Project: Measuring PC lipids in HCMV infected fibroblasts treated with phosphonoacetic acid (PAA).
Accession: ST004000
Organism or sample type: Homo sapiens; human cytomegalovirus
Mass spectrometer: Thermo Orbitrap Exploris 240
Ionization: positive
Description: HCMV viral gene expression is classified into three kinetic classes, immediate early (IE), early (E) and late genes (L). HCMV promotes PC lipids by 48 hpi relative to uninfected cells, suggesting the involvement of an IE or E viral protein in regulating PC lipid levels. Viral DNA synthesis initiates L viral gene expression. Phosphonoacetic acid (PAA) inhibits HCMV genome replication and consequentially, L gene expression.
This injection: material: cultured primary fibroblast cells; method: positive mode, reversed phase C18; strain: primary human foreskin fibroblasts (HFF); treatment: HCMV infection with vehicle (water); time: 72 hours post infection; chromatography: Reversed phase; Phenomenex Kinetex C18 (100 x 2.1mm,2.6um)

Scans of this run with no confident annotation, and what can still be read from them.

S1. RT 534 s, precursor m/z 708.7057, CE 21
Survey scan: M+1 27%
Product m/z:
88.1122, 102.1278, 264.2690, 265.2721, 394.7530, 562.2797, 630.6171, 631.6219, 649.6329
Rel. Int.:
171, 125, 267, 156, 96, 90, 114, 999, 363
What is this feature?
Precursor loses C3H9N to 649.6329.

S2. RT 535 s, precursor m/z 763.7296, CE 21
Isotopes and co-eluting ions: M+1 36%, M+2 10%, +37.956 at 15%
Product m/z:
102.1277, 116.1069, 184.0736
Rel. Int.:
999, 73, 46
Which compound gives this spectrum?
Unknown.

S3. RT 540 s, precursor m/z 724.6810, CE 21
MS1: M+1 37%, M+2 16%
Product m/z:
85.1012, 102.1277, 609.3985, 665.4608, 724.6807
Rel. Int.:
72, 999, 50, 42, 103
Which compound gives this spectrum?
Tentative composition C45H90NO5+. Confidence 0.70.
Peaks:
- m/z 85.1012 C6H13+
- m/z 724.6807 precursor

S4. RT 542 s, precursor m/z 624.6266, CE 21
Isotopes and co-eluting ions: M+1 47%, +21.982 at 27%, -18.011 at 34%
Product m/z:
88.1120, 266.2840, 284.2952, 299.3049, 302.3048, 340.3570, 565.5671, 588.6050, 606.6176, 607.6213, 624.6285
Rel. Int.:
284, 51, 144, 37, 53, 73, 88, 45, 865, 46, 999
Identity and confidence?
A weak lead: Cer 40:0;O2, C40H81NO3, [M+H]+. This scan alone may not settle the call. Confidence 0.58.
Peaks:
- m/z 88.1120 C5H14N+
- m/z 266.2840 C18H36N+
- m/z 284.2952 C18H38NO+
- m/z 302.3048 C18H40NO2+
- m/z 340.3570 C22H46NO+
- m/z 606.6176 C40H80NO2+ (H2O lost)
- m/z 624.6285 precursor

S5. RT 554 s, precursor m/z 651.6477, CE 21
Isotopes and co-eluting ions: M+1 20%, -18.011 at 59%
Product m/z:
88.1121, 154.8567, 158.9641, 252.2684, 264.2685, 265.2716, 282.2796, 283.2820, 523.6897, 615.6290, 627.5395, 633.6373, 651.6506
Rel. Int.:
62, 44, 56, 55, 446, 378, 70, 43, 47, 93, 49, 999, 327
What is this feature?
The ion is C42H84NO3+. The selected precursor is its M+1 isotope peak.

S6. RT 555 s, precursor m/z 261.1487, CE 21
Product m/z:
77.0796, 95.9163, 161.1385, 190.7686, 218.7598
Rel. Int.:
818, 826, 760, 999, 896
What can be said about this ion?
Tentative composition C16H21O3+. Another ion of the same compound would help confirm this.

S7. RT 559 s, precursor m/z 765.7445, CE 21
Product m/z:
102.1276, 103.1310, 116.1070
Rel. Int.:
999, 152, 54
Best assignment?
Unknown. The spectrum may be mixed.

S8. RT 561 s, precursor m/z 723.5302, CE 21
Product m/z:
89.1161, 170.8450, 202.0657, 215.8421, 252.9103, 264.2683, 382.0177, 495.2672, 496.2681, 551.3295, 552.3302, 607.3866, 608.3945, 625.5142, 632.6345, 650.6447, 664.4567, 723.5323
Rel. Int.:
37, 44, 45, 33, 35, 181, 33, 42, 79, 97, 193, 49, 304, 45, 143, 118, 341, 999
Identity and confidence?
Precursor loses C3H9N to 664.4567. Tentative formulas, best first: C44H71N2O6+ 0.09. The spectrum may be mixed.

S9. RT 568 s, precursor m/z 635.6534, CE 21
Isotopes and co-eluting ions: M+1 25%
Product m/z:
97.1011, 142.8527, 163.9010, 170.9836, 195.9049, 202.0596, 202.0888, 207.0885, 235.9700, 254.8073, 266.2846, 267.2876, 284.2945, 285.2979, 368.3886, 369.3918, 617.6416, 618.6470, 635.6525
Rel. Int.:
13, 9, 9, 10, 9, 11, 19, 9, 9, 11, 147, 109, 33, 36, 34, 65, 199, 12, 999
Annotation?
The ion is C42H84NO2+. The selected precursor is its M+1 isotope peak.

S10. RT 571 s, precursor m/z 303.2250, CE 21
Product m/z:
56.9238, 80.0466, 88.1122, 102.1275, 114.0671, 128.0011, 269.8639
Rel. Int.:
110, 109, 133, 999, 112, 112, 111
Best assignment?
Unassigned.

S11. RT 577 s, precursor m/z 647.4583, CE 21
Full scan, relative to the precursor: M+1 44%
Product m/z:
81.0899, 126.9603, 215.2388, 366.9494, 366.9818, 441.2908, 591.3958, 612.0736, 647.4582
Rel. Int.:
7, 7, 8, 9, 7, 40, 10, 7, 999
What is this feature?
Tentatively Irgafos 168, CC(C)(C)c1ccc(OP(Oc2ccc(C(C)(C)C)cc2C(C)(C)C)Oc2ccc(C(C)(C)C)cc2C(C)(C)C)c(C(C)(C)C)c1 (C42H63O3P, [M+H]+). Likely class: Benzene and substituted derivatives. Confidence 0.69.
Structure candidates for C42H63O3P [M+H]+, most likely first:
- Irgafos 168, CC(C)(C)c1ccc(OP(Oc2ccc(C(C)(C)C)cc2C(C)(C)C)Oc2ccc(C(C)(C)C)cc2C(C)(C)C)c(C(C)(C)C)c1, p=0.69
- not listed, p=0.31
Peaks:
- m/z 591.3958 C38H56O3P+ (C4H8 lost)
- m/z 647.4582 precursor

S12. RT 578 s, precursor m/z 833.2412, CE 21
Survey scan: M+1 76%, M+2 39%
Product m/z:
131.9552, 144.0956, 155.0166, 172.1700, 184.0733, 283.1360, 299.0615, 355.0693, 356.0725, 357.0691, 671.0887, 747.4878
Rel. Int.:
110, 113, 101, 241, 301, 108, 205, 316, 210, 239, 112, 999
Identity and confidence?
Likely siloxane background ion. This scan alone may not settle the call. Confidence 0.93.

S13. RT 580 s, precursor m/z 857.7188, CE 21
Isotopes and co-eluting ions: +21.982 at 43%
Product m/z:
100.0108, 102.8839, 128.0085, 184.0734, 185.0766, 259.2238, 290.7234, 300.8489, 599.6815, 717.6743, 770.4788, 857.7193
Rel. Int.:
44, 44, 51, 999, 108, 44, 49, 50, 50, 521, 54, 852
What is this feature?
Likely the lipid PC O-42:2 (C50H98NO7P, [M+H]+). The selected precursor is its M+1 isotope peak. Confidence 0.75.

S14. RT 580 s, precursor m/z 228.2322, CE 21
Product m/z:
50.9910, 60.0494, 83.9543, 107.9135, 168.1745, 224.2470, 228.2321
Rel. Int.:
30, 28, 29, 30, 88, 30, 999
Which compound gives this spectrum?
Likely formula C14H29NO ([M+H]+, ion C14H30NO+).

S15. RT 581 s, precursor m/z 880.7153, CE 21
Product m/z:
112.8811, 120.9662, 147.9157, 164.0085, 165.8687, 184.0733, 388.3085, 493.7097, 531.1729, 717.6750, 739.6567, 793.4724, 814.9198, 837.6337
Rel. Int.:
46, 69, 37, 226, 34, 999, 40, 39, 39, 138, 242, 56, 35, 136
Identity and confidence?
A weak lead: PC O-44:4, C52H98NO7P, [M+H]+. This scan alone may not settle the call. Confidence 0.69. The spectrum may be mixed.
Peaks:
- m/z 184.0733 C5H15NO4P+
- m/z 717.6750 C47H89O4+ (C5H10NO3P lost)

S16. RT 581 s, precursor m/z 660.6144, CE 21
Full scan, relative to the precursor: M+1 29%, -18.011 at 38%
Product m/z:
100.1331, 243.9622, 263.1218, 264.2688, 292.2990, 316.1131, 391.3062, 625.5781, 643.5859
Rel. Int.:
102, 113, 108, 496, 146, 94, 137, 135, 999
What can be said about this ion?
Likely inorganic or metal-containing ion. Confidence 0.80.

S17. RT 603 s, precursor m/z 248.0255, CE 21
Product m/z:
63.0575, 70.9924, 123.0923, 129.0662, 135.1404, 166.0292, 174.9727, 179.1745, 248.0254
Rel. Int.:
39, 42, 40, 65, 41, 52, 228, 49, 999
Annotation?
[M+H]+ of C8H10ClN3O2S; probably Thiamethoxam urea, CN1COCN(Cc2cnc(Cl)s2)C1=O or a near isomer. Confidence 0.74.
Structure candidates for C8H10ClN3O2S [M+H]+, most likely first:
- Thiamethoxam urea, CN1COCN(Cc2cnc(Cl)s2)C1=O, p=0.30
- not listed, p=0.70
Peaks:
- m/z 123.0923 C7H11N2+ (CClNO2S lost)
- m/z 129.0662 C5H9N2O2+ (C3H2ClNS lost)
- m/z 166.0292 C8H7ClN2+•
- m/z 174.9727 C5H4ClN2OS+ (C3H7NO lost)
- m/z 248.0254 precursor

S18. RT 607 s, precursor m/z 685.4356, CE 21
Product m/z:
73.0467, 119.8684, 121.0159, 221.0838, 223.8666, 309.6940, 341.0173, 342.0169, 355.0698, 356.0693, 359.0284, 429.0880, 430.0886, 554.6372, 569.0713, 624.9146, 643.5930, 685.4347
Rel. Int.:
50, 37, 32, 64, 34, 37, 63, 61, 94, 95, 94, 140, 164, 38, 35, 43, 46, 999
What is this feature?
Likely siloxane background ion. Confidence 0.95. The spectrum may be mixed.

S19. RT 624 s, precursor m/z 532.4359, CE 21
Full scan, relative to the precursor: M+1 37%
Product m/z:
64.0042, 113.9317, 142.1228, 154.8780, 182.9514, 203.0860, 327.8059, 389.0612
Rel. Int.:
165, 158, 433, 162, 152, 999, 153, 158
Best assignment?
Tentative composition C33H58NO4+. Confidence 0.68.
Peaks:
- m/z 142.1228 C8H16NO+
- m/z 203.0860 C16H11+

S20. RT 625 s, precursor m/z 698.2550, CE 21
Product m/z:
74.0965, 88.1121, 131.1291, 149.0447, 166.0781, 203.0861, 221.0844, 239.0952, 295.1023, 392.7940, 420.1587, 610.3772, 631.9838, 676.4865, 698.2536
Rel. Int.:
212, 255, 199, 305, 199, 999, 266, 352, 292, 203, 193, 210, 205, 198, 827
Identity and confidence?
Unassigned.

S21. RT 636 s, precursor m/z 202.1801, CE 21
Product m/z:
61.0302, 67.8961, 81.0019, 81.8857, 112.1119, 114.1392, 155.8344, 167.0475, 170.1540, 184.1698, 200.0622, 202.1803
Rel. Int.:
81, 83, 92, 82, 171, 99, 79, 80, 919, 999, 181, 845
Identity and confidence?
Tentative composition C11H24NO2+. The call may need more than this one scan. Confidence 0.84.
Structure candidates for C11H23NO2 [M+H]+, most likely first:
- 11-aminoundecanoicacid, NCCCCCCCCCCC(=O)O, p=0.16
- not listed, p=0.84
Peaks:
- m/z 112.1119 C7H14N+ (C4H10O2 lost)
- m/z 170.1540 C10H20NO+ (CH4O lost)
- m/z 184.1698 C11H22NO+ (H2O lost)
- m/z 202.1803 precursor

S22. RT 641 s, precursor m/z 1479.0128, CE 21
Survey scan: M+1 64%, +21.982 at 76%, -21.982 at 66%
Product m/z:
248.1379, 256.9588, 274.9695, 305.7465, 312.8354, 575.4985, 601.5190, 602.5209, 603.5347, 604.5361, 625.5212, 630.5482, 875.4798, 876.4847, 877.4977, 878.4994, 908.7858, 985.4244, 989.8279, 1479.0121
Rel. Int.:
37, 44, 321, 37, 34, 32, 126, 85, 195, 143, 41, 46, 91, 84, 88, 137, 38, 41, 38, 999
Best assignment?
Tentative composition C81H148NaO17P2+. The selected precursor is its M+1 isotope peak.
